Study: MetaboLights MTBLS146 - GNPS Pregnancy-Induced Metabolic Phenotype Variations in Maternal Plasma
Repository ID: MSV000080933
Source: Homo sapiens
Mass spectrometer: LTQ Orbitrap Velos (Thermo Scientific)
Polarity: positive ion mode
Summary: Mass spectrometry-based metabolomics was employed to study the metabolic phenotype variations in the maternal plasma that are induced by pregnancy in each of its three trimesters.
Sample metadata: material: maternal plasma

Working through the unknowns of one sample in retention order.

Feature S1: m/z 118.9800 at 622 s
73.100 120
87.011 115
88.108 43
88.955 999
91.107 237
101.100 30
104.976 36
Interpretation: Likely inorganic or metal-containing ion.

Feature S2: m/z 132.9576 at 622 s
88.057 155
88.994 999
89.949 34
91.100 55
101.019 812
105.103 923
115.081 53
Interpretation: Likely inorganic or metal-containing ion. A better scan would help confirm this.

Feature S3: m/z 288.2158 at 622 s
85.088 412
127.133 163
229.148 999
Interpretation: Tentative composition C15H30NO4+. Some main peaks are unassigned, so the spectrum may be mixed.

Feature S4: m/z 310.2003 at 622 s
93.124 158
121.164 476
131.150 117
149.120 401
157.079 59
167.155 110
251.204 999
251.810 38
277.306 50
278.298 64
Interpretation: The ion is C15H29NNaO4+. Another ion of the same compound would help confirm this. Some main peaks are unassigned, so the spectrum may be mixed.

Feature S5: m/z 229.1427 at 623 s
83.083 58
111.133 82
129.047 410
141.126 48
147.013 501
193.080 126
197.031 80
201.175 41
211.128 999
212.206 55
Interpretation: The ion is C12H21O4+. A better scan would help confirm this. Some main peaks are unassigned, so the spectrum may be mixed.

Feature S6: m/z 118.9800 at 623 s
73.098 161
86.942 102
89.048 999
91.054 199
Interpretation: Likely inorganic or metal-containing ion. A better scan would help confirm this.

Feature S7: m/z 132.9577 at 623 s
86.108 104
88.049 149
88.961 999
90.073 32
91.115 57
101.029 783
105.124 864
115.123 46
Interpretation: Likely inorganic or metal-containing ion. A better scan would help confirm this.

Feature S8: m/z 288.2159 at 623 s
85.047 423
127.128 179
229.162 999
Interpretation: Tentative composition C15H30NO4+. A better scan would help confirm this. Some main peaks are unassigned, so the spectrum may be mixed.
